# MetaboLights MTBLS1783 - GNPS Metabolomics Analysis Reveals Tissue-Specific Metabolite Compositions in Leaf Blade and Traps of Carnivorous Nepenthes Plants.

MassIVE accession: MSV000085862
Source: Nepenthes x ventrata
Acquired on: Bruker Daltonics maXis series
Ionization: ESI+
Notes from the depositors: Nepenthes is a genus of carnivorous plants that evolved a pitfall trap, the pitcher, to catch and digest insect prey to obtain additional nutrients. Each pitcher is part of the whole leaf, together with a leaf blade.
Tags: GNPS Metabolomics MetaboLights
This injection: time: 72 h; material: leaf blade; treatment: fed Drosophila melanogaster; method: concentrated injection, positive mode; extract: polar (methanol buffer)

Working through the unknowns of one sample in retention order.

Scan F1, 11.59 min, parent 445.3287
69.070 <114> = C5H9+
79.055 <78>
81.070 <81> = C6H9+
111.117 <94> = C8H15+
123.080 <121> = C8H11O+
151.076 <999> = C9H11O2+
152.077 <88>
191.107 <94> = C12H15O2+
205.120 <73>
445.327 <130> = C28H45O4+ (precursor)
What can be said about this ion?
Best ion formula, uncertain: C28H45O4+.

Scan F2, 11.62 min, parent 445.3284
81.032 <83>
95.086 <137> = C7H11+
97.103 <98>
110.105 <84>
151.075 <999> = C9H11O2+
152.080 <86>
187.115 <84>
191.106 <88> = C12H15O2+
427.327 <117>
445.333 <89> = C28H45O4+ (precursor)
Identity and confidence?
Best ion formula, uncertain: C28H45O4+. This scan alone may not settle the call.

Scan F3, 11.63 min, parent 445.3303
69.069 <186> = C5H9+
81.069 <114> = C6H9+
95.084 <111>
97.066 <104>
139.111 <323> = C9H15O+
151.076 <999> = C9H11O2+
161.095 <108> = C11H13O+
177.090 <112> = C11H13O2+
191.109 <218>
205.122 <124> = C13H17O2+
Best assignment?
Best ion formula, uncertain: C28H45O4+.

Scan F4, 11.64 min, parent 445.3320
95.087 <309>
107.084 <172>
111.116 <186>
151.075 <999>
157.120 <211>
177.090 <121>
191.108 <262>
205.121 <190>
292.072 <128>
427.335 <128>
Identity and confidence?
Fragments with one fitting formula: 111.116 C8H15+.

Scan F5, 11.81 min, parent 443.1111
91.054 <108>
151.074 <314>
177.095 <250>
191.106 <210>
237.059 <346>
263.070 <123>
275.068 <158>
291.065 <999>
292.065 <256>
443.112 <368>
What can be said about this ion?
Fragments with one fitting formula: 91.054 C7H7+.

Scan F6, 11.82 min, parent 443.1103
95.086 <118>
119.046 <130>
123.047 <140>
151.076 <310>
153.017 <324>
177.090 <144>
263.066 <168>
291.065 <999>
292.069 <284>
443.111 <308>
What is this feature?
Fragments with one fitting formula: 151.076 C9H11O2+, 95.086 C7H11+.

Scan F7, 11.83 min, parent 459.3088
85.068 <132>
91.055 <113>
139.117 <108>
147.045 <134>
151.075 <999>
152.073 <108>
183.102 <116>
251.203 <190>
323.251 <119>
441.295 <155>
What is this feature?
Best ion formula, uncertain: C28H43O5+.

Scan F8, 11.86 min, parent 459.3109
87.037 <125>
127.110 <94>
151.075 <999> = C9H11O2+
152.078 <151>
155.104 <111>
160.120 <100>
175.110 <138>
177.088 <140>
191.107 <261> = C12H15O2+
321.237 <100>
Best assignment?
Best ion formula, uncertain: C28H43O5+. This scan alone may not settle the call.

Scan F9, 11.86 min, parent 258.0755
69.070 <102>
92.057 <92>
115.054 <410> = C9H7+
140.049 <90> = C10H6N+
170.059 <215> = C11H8NO+ (loss of C3H4O3)
198.054 <999> = C12H8NO2+ (loss of C2H4O2)
199.058 <191>
226.046 <212>
226.124 <92>
258.077 <135> = C14H12NO4+ (precursor)
What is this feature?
Ion C14H12NO4+, likely [M+H]+ of C14H11NO4; structure open.

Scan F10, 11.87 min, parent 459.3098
69.033 <77> = C4H5O+
91.052 <69>
123.086 <73>
151.075 <999> = C9H11O2+
161.058 <87>
163.110 <78>
191.110 <204>
197.152 <122>
291.235 <75>
309.240 <102>
Identity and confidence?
Best ion formula, uncertain: C28H43O5+.

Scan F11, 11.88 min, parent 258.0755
110.108 <86>
115.053 <423> = C9H7+
116.049 <141> = C8H6N+
127.058 <74>
140.050 <107> = C10H6N+
142.066 <89>
143.050 <65>
170.059 <121> = C11H8NO+ (loss of C3H4O3)
198.055 <999> = C12H8NO2+ (loss of C2H4O2)
199.059 <294>
What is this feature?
Ion C14H12NO4+, likely [M+H]+ of C14H11NO4; structure open. This scan alone may not settle the call.

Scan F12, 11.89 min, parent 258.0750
115.054 <354> = C9H7+
116.049 <113> = C8H6N+
142.065 <186> = C10H8N+
143.051 <97>
155.058 <102>
170.061 <254>
198.055 <999> = C12H8NO2+ (loss of C2H4O2)
199.058 <114>
244.058 <93>
258.074 <196> = C14H12NO4+ (precursor)
Identity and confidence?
Ion C14H12NO4+, likely [M+H]+ of C14H11NO4; structure open. This scan alone may not settle the call.

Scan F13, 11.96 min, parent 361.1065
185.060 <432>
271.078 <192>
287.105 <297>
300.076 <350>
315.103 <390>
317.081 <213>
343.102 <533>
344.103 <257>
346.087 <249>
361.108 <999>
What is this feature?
Best ion formula, uncertain: C22H17O5+.

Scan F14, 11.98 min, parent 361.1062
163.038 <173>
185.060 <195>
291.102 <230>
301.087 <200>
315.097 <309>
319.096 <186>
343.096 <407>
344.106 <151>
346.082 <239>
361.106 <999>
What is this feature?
Ion formula C22H17O5+; adduct and structure open.

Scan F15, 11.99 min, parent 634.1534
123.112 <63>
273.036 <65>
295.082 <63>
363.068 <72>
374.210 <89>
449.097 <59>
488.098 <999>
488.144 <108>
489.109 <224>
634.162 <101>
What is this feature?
Mass differences fit C6H10O4 to 488.098.

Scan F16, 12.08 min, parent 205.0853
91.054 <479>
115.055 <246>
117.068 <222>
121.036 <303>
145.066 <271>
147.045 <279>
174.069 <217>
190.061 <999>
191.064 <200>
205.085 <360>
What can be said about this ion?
Ion formula C12H13O3+; adduct and structure open.

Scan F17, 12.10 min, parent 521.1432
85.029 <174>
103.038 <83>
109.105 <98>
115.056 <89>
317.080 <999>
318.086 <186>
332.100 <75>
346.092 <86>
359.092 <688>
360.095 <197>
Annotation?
Mass differences fit C6H10O5 to 359.092. Fragments with one fitting formula: 85.029 C4H5O2+.

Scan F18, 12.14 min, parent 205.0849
77.038 <149> = C6H5+
91.054 <238> = C7H7+
115.054 <369> = C9H7+ (loss of C3H6O3)
145.065 <415> = C10H9O+ (loss of C2H4O2)
147.045 <360> = C9H7O2+ (loss of C3H6O)
173.061 <133>
174.068 <158> = C11H10O2+•
189.054 <210> = C11H9O3+ (loss of CH4)
190.062 <999> = C11H10O3+•
205.085 <479> = C12H13O3+ (precursor)
What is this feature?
Ion formula C12H13O3+; adduct and structure open. This scan alone may not settle the call.

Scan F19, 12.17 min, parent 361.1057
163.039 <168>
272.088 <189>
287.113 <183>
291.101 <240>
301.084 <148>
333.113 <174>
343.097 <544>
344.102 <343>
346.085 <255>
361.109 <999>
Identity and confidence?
No annotation.

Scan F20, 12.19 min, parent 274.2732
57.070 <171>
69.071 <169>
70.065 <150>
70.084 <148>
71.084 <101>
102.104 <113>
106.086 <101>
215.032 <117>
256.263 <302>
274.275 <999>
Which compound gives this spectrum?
Mass differences fit H2O to 256.263. Fragments with one fitting formula: 106.086 C4H12NO2+, 70.065 C4H8N+, 57.070 C4H9+. Commonly read as 70.065 (proline immonium), though other structures fit.

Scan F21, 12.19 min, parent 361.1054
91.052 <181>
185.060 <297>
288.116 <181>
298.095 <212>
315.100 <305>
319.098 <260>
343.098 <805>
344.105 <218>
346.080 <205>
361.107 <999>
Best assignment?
Best ion formula, uncertain: C22H17O5+.

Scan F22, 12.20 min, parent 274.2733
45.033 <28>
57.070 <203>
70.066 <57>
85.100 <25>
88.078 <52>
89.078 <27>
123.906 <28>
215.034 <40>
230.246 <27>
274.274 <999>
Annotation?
Tentatively Lauryldiethanolamine, CCCCCCCCCCCCN(CCO)CCO or a related isomer (C16H35NO2, [M+H]+).

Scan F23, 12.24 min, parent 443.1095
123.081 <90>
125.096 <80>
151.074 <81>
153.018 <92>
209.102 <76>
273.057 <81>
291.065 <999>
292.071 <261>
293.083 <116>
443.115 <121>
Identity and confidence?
Fragments with one fitting formula: 125.096 C8H13O+.

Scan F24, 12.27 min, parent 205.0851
91.054 <257> = C7H7+
115.053 <204> = C9H7+ (loss of C3H6O3)
129.049 <172>
145.066 <335>
147.041 <190>
161.061 <155>
174.066 <159> = C11H10O2+•
189.053 <153>
190.063 <999> = C11H10O3+•
205.088 <159> = C12H13O3+ (precursor)
Best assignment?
Ion formula C12H13O3+; adduct and structure open. This scan alone may not settle the call.

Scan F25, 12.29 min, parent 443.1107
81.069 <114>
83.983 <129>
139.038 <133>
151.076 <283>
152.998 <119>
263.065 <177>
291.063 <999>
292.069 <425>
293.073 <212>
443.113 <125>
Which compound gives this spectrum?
Fragments with one fitting formula: 151.076 C9H11O2+, 139.038 C7H7O3+.

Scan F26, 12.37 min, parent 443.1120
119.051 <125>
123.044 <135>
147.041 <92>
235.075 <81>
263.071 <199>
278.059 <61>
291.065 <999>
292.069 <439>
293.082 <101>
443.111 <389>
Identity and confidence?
Fragments with one fitting formula: 123.044 C7H7O2+.

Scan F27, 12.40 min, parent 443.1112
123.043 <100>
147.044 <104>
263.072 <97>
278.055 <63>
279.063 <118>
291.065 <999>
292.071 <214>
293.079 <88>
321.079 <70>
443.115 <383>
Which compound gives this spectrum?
Not annotated.

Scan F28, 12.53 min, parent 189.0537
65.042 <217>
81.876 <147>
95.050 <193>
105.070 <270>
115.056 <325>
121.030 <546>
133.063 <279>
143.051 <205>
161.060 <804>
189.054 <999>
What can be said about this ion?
Ion formula C11H9O3+; adduct and structure open. This scan alone may not settle the call.

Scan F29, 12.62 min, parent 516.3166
85.030 <206>
107.085 <101> = C8H11+
151.111 <115> = C10H15O+
159.114 <117>
177.054 <165> = C10H9O3+
180.088 <101>
301.215 <296>
319.227 <999> = C20H31O3+
320.230 <115>
354.267 <155>
What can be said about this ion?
Ion formula C26H46NO9+; adduct and structure open. This scan alone may not settle the call.
Ranked candidates for C26H42O9 [M+NH4]+: andrographatoside, C=C1CCC2C(C)(C(=O)OC3OC(CO)C(O)C(O)C3O)CCCC2(C)C1CCC(=CCO)CO 0.11 | CC1(CCOC2OC(CO)C(O)C(O)C2O)CCC2C(C=O)(CC3C(C)(C(=O)O)CCCC23C)C1 0.05 | CC1(C(=O)O)CCCC2(C)C3CCC4CC3(CCC12)CC4(O)COC1OC(CO)C(O)C(O)C1O 0.03 | C=C1CCCC2C1(C(=O)OC1OC(CO)C(O)C(O)C1O)CCC(C)C2(C)CCC(=CCO)CO 0.03 | not listed 0.78

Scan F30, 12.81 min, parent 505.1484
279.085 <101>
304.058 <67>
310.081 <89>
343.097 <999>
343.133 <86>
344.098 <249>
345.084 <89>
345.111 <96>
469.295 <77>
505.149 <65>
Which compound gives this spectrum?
Mass differences fit C6H10O5 to 343.097. Formula candidates: C25H27N2NaO6P+ 0.09.
